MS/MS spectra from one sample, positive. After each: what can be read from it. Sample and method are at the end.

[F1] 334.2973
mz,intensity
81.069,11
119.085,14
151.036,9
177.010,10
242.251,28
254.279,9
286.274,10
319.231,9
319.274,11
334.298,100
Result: Small ions: 119.085 C9H11+, 81.069 C6H9+. No formula scored well. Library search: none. tR 282 s.

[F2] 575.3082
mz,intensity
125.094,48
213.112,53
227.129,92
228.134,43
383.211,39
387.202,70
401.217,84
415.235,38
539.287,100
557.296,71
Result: Ion formula probably C28H47O12+. tR 282 s.
Peaks:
- 213.112: C11H17O4+
- 227.129: C12H19O4+
- 387.202: C19H31O8+
- 401.217: C20H33O8+
- 539.287: C28H43O10+ (loss of 2 H2O)
- 557.296: C28H45O11+ (loss of H2O)

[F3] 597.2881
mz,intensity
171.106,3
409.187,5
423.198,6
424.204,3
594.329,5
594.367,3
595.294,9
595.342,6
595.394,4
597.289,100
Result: Ion formula probably C28H46NaO12+. A better scan would help confirm this. tR 282 s.
